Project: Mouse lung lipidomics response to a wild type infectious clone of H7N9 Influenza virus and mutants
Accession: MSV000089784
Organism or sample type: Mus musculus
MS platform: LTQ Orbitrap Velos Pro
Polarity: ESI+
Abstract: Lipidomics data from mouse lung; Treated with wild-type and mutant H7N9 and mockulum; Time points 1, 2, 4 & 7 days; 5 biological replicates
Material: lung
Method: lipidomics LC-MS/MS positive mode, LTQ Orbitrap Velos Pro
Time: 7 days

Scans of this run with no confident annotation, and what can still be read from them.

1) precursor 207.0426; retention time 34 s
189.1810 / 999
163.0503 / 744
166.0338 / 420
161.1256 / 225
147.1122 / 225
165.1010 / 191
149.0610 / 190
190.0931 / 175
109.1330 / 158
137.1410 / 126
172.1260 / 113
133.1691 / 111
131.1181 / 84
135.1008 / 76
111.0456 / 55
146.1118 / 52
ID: No annotation.

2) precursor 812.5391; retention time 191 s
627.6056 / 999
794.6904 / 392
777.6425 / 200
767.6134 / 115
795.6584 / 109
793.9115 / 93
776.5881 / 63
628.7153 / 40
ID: Ion formula probably C44H79NO10P+.
Peaks:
  627.6056: C43H79O2+ (loss of CNO8P)

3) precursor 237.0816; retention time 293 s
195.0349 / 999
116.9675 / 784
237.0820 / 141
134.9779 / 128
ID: Likely calcium adduct ion: CaC8H21O3S+. Confidence 0.93.

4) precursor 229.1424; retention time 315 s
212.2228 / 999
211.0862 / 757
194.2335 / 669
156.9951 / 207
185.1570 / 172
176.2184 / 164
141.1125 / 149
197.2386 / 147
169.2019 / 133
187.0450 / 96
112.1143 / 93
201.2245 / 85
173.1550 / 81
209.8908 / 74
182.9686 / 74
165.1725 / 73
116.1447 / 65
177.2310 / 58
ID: Ion formula probably C12H21O4+. Another ion of the same compound would help confirm this. Some main peaks are unassigned, so the spectrum may be mixed.

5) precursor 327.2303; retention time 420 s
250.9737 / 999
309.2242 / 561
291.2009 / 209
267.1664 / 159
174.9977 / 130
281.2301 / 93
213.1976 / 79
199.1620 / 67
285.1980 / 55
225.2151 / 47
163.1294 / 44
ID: Ion formula probably C22H31O2+. Some main peaks are unassigned, so the spectrum may be mixed.

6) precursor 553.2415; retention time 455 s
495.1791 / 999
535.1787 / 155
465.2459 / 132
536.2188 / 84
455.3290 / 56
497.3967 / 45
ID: Tentative formulas, best first: C32H33N4O5+, score 0.46.

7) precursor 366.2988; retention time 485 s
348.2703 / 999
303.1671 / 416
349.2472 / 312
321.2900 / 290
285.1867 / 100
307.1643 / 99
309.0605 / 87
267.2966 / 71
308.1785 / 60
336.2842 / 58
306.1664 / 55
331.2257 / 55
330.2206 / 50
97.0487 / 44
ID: Ion formula probably C22H40NO3+. Some main peaks are unassigned, so the spectrum may be mixed.

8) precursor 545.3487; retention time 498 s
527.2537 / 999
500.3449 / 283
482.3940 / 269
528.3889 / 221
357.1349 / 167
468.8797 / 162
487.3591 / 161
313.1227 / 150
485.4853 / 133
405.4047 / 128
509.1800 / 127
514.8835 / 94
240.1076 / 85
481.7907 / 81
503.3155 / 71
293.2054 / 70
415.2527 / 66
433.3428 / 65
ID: Ion formula probably C31H50N2O4P+. Another ion of the same compound would help confirm this. Some main peaks are unassigned, so the spectrum may be mixed.

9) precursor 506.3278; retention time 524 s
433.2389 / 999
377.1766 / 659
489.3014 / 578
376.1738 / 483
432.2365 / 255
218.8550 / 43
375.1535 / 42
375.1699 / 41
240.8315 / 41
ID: Mass differences fit NH3 to 489.3014.

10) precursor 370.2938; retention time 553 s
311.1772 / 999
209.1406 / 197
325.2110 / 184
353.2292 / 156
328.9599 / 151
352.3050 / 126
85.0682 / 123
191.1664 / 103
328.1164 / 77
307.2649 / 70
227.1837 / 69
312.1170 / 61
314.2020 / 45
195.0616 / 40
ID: The ion is C21H40NO4+. This scan alone may not settle the call. Some main peaks are unassigned, so the spectrum may be mixed.

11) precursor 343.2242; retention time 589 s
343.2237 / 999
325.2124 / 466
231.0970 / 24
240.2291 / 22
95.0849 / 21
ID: Ion formula probably C20H32NaO3+. Confidence 0.65.
Peaks:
  95.0849: C7H11+
  325.2124: C20H30NaO2+ (loss of H2O)
  343.2237: precursor
Structure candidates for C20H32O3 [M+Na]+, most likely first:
  Isonerylgeraniol-18-oic acid, CC(C)=CCCC(=CCCC(C)=CCCC(C)=CCO)C(=O)O: 0.04
  CC(C)=CCCC(=CCCC(C=O)=CCCC(C)=CCO)CO: 0.04
  omega-hydroxygeranylgeranic acid, CC(=CCCC(C)=CCCC(C)=CCCC(C)=CC(=O)O)CO: 0.03
  not listed: 0.89

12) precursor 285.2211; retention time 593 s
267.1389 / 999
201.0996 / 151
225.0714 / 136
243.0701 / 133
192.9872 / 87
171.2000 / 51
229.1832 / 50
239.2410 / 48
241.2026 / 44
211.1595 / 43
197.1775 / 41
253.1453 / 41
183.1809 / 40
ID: Ion formula probably C20H29O+. This scan alone may not settle the call. Some main peaks are unassigned, so the spectrum may be mixed.

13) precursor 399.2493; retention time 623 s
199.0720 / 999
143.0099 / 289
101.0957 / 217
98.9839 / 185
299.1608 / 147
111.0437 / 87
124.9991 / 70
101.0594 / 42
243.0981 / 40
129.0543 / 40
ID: [M+H]+ of C18H39O7P; probably Tri(butoxyethyl)phosphate, CCCCOCCOP(=O)(OCCOCCCC)OCCOCCCC or a near isomer. Likely class: Organic phosphoric acids and derivatives. Confidence 0.90.
Peaks:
  98.9839: H4O4P+
  101.0594: C5H9O2+
  101.0957: C6H13O+
  111.0437: C6H7O2+
  124.9991: C2H6O4P+
  129.0543: C6H9O3+
  143.0099: C2H8O5P+
  199.0720: C6H16O5P+
  243.0981: C8H20O6P+ (loss of C10H20O)
  299.1608: C12H28O6P+ (loss of C6H12O)
Structure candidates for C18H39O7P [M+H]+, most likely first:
  Tri(butoxyethyl)phosphate, CCCCOCCOP(=O)(OCCOCCCC)OCCOCCCC: 0.45
  not listed: 0.55

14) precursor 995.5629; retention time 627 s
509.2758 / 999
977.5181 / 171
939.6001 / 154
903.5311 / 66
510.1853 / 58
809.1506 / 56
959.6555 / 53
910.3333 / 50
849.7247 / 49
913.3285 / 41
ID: C58H86NaO8P2+; most likely C29H43O4P as [2M+Na]+. No structure assigned. Another ion of the same compound would help confirm this. Confidence 0.74.

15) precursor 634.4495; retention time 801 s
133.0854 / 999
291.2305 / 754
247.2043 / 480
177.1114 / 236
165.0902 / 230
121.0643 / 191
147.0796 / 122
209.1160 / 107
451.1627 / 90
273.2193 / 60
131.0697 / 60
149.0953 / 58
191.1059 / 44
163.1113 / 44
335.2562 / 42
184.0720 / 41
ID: Tentatively Nonoxynol-9, CCCCCCCCCc1ccc(OCCOCCOCCOCCOCCOCCOCCOCCOCCO)cc1 (C33H60O10, [M+NH4]+). Likely class: Phenol ethers. Confidence 0.66.
Peaks:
  121.0643: C8H9O+
  131.0697: C6H11O3+
  133.0854: C6H13O3+
  147.0796: C10H11O+
  149.0953: C10H13O+
  163.1113: C11H15O+
  165.0902: C10H13O2+
  177.1114: C8H17O4+
  191.1059: C12H15O2+
  209.1160: C12H17O3+
  247.2043: C17H27O+
  273.2193: C19H29O+
  291.2305: C19H31O2+
  335.2562: C21H35O3+
Structure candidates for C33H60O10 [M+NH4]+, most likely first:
  Nonoxynol-9, CCCCCCCCCc1ccc(OCCOCCOCCOCCOCCOCCOCCOCCOCCO)cc1: 0.66
  CCC(C)CC(C)(CC)c1ccc(OCCOCCOCCOCCOCCOCCOCCOCCOCCO)cc1: 0.06
  CCC(C)CCC(CC)c1ccc(OCCOCCOCCOCCOCCOCCOCCOCCOCCO)cc1: 0.05
  CCCCCCC(C)(C)c1ccc(OCCOCCOCCOCCOCCOCCOCCOCCOCCO)cc1: 0.04
  not listed: 0.19

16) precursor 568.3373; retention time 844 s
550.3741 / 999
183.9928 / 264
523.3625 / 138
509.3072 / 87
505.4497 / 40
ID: The ion is C30H51NO7P+. This scan alone may not settle the call. Some main peaks are unassigned, so the spectrum may be mixed.

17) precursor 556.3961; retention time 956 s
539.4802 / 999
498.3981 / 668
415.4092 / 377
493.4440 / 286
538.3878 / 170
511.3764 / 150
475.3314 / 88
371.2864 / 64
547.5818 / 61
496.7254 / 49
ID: Mass differences fit H2O to 538.3878, CH3NO to 511.3764.

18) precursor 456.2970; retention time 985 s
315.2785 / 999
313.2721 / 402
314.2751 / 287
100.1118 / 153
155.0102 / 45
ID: Mass differences fit C2H8NO4P to 315.2785. Low-mass fragments fit 100.1118 C6H14N+.

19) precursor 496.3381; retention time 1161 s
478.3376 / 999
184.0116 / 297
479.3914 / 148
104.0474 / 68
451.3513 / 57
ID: The ion is C24H51NO7P+. This scan alone may not settle the call. Some main peaks are unassigned, so the spectrum may be mixed.

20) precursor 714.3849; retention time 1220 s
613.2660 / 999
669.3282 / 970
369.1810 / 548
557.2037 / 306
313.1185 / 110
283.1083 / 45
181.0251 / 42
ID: Tentative formulas, best first: C30H61NNaO16+, score 0.15. Mass differences fit C2H7N to 669.3282.

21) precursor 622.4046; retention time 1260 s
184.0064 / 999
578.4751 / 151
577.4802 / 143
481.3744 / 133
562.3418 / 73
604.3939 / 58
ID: Tentative formulas, best first: C31H61NO9P+, score 0.71. If right, neutral C31H60NO9P, [M+H]+.

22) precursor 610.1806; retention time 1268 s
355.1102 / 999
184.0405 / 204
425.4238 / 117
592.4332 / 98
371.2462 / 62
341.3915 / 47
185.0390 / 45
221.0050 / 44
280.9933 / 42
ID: Likely siloxane background ion. This scan alone may not settle the call. Confidence 0.93.

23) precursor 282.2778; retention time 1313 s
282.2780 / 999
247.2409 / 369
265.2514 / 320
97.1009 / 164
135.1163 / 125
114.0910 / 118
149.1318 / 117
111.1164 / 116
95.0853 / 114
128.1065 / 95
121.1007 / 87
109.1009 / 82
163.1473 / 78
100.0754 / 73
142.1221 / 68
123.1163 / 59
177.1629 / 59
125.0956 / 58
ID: A weak lead: FA 18:1 amide, C18H35NO, [M+H]+. Confidence 0.61.
Peaks:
  95.0853: C7H11+ (loss of C11H25NO)
  97.1009: C7H13+ (loss of C11H23NO)
  100.0754: C5H10NO+ (loss of C13H26)
  109.1009: C8H13+ (loss of C10H23NO)
  111.1164: C8H15+ (loss of C10H21NO)
  114.0910: C6H12NO+ (loss of C12H24)
  121.1007: C9H13+ (loss of C9H23NO)
  123.1163: C9H15+ (loss of C9H21NO)
  125.0956: C8H13O+ (loss of C10H23N)
  128.1065: C7H14NO+ (loss of C11H22)
  135.1163: C10H15+ (loss of C8H21NO)
  142.1221: C8H16NO+ (loss of C10H20)
  149.1318: C11H17+ (loss of C7H19NO)
  247.2409: C18H31+ (loss of H2O + NH3)
  265.2514: C18H33O+ (loss of NH3)
  282.2780: precursor

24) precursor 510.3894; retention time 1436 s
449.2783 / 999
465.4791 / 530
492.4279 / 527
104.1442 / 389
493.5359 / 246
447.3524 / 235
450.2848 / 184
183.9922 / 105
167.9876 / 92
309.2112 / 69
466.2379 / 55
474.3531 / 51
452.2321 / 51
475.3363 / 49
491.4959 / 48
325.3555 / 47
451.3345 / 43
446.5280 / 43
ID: Ion formula probably C26H57NO6P+. This scan alone may not settle the call. Some main peaks are unassigned, so the spectrum may be mixed.

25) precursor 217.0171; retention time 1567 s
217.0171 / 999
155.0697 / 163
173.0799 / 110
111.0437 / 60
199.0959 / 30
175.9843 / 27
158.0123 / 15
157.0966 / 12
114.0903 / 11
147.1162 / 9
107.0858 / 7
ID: Low-mass fragments fit 111.0437 C6H7O2+.
